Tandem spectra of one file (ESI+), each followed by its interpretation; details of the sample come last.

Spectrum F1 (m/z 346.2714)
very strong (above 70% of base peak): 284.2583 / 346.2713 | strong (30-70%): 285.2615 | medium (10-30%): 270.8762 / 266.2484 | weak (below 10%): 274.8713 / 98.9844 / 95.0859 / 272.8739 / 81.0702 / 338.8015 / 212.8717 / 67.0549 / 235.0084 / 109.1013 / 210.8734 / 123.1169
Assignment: Probably NAE 18:2, C20H37NO2, as [M+Na]+. Another ion of the same compound would help confirm this. Confidence 0.71. Retention 1369 s.
Peaks:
95.0859 C7H11+
266.2484 C17H32NO+ (C3H5NaO lost)
284.2583 C17H34NO2+ (C3H3Na lost)
346.2713 precursor

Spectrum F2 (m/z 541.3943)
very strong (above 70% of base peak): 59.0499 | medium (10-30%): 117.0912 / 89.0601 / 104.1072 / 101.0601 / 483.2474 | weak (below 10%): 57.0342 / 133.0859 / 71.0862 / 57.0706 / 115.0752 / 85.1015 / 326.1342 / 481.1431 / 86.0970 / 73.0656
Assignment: Likely PPG (9), CC(O)COC(C)COC(C)COC(C)COC(C)COC(C)COC(C)COC(C)COC(C)CO or a close isomer (C27H56O10, [M+H]+). Confidence 0.75. Retention 1378 s.
Ranked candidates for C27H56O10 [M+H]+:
PPG (9), CC(O)COC(C)COC(C)COC(C)COC(C)COC(C)COC(C)COC(C)COC(C)CO 0.35
something else 0.65
Peaks:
57.0342 C3H5O+
59.0499 C3H7O+
71.0862 C5H11+
89.0601 C4H9O2+
101.0601 C5H9O2+
117.0912 C6H13O2+
133.0859 C6H13O3+

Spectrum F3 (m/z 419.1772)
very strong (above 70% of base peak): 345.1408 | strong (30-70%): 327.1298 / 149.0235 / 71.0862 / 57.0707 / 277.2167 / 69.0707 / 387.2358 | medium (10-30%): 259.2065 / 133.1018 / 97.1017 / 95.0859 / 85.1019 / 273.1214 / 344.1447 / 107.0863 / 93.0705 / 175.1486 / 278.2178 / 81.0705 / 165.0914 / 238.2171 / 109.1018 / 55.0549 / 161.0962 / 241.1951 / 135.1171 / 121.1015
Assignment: Losses from the precursor: C6H10O4 to 273.1214. Fragments with one fitting formula: 135.1171 C10H15+, 133.1018 C10H13+, 121.1015 C9H13+, 109.1018 C8H13+, 107.0863 C8H11+, 97.1017 C7H13+, 95.0859 C7H11+, 93.0705 C7H9+, 85.1019 C6H13+, 81.0705 C6H9+, 71.0862 C5H11+, 55.0549 C4H7+. Candidate ion formulas, none certain: C16H27N4O9+ (64% of fragment height). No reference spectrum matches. Retention 1371 s.

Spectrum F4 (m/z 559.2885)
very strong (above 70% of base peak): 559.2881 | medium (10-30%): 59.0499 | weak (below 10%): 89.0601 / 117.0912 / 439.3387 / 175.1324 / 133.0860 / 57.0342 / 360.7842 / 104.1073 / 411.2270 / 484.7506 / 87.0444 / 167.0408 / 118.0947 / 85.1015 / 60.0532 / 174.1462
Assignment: Fragments with one fitting formula: 133.0860 C6H13O3+, 117.0912 C6H13O2+, 89.0601 C4H9O2+. Often a marker: 89.0601 (polyethylene glycol unit); isomers are possible. Formula: undetermined. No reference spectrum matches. Retention 1364 s.

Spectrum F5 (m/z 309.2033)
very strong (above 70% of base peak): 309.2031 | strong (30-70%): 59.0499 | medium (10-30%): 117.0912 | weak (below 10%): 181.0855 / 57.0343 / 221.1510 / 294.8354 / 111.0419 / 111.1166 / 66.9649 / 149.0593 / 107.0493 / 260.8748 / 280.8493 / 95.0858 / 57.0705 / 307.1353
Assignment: [M+Na]+ of C16H30O4; best candidate, uncertain: 2,2,4-Trimethyl-1,3-pentadienol diisobutyrate, CC(C)C(=O)OCC(C)(C)C(OC(=O)C(C)C)C(C)C. Confidence 0.52. Retention 1378 s.
Ranked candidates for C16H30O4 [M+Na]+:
2,2,4-Trimethyl-1,3-pentadienol diisobutyrate, CC(C)C(=O)OCC(C)(C)C(OC(=O)C(C)C)C(C)C 0.52
something else 0.48
Peaks:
57.0343 C3H5O+
59.0499 C3H7O+
107.0493 C7H7O+
111.0419 C4H8NaO2+
111.1166 C8H15+
117.0912 C6H13O2+
221.1510 C12H22NaO2+ (C4H8O2 lost)
309.2031 precursor

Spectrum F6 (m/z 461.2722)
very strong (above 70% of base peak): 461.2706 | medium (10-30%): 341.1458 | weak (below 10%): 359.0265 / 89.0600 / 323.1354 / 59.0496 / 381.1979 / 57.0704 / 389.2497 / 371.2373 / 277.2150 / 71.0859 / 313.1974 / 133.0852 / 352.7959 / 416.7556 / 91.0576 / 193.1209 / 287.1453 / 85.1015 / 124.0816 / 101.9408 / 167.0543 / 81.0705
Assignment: Ion formula probably C21H42NaO9+. This spectrum alone may not be enough to confirm it. Retention 1368 s.

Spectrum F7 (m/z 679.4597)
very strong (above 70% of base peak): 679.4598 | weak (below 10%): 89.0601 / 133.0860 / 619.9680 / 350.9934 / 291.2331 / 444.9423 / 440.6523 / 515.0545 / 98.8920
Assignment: [M+Na]+ of C33H68O12, probably PPG (11), CC(O)COC(C)COC(C)COC(C)COC(C)COC(C)COC(C)COC(C)COC(C)COC(C)COC(C)CO. Another ion of the same compound would help confirm this. Confidence 0.84. Retention 1365 s.
Peaks:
89.0601 C4H9O2+ (*COC(C)CO)
133.0860 C6H13O3+
291.2331 C19H31O2+
679.4598 precursor

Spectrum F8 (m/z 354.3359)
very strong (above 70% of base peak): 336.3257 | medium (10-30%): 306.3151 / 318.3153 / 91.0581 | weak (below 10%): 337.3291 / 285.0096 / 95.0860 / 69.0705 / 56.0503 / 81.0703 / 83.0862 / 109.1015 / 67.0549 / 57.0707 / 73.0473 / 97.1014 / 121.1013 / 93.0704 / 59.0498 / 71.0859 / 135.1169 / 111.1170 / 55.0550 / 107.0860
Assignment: Ion formula C22H44NO2+; adduct and structure open. Retention 1379 s.

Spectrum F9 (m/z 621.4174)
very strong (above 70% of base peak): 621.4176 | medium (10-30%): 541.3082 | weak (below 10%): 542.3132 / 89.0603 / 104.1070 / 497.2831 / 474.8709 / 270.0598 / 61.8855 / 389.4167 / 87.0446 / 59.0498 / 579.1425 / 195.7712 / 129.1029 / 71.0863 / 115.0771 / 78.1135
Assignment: Ion formula C30H62NaO11+; adduct and structure open. Another ion of the same compound would help confirm this. Retention 1377 s.

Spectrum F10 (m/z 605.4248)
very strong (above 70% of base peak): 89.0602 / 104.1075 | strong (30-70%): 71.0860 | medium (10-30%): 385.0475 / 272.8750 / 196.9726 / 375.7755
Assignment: Ion formula probably C32H61O10+. Retention 1364 s.

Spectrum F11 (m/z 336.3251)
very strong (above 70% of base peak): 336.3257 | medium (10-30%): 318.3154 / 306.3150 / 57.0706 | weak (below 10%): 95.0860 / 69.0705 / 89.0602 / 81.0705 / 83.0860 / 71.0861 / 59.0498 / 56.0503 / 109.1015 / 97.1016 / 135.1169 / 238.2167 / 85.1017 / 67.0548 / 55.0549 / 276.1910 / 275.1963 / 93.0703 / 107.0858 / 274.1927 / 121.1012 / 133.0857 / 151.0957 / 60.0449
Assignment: Ion formula probably C22H42NO+. Confidence 0.81. Retention 1362 s.
Peaks:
55.0549 C4H7+
56.0503 C3H6N+
57.0706 C4H9+
59.0498 C3H7O+
60.0449 C2H6NO+
67.0548 C5H7+
69.0705 C5H9+
71.0861 C5H11+
81.0705 C6H9+
83.0860 C6H11+
85.1017 C6H13+
93.0703 C7H9+
95.0860 C7H11+
97.1016 C7H13+
107.0858 C8H11+
109.1015 C8H13+
121.1012 C9H13+
135.1169 C10H15+
238.2167 C15H28NO+ (C7H14 lost)
318.3154 C22H40N+ (H2O lost)
336.3257 precursor

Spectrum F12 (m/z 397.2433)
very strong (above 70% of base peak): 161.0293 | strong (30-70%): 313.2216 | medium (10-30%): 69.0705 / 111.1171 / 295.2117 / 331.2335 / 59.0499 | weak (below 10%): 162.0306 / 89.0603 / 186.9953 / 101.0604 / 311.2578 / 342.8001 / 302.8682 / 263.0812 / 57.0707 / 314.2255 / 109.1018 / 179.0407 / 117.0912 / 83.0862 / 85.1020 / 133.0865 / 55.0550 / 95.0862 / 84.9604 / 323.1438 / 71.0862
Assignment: Fragments with one fitting formula: 111.1171 C8H15+, 109.1018 C8H13+, 101.0604 C5H9O2+, 89.0603 C4H9O2+, 69.0705 C5H9+. Formula: undetermined. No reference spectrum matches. Retention 1378 s.

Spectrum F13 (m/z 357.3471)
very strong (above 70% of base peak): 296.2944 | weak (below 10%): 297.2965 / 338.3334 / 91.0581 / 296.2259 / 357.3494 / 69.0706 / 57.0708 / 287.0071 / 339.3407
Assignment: Ion formula probably C21H45N2O2+. Retention 1363 s.

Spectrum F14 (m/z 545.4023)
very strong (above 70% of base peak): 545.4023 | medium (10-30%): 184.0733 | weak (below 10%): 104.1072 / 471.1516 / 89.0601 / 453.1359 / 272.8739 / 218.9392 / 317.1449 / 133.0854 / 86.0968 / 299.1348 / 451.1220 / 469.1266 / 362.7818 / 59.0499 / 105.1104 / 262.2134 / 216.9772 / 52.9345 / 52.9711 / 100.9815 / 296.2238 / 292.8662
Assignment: Fragments with one fitting formula: 104.1072 C5H14NO+, 89.0601 C4H9O2+, 86.0968 C5H12N+. Often a marker: 104.1072 (choline), 89.0601 (polyethylene glycol unit); isomers are possible. Formula: undetermined. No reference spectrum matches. Retention 1365 s.

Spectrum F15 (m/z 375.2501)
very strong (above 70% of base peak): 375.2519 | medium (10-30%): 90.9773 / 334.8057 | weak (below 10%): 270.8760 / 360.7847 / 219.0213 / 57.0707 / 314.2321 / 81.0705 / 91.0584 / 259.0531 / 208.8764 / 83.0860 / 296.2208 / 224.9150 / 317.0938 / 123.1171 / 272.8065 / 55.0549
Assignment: Ion formula probably C21H36NaO4+. Another ion of the same compound would help confirm this. Retention 1379 s.

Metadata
Source: Bathymodiolus gladius
MS platform: Q Exactive
Preparation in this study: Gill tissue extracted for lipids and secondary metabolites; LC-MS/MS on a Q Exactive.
Material: gill tissue
Dataset: Bathymodiolus comp
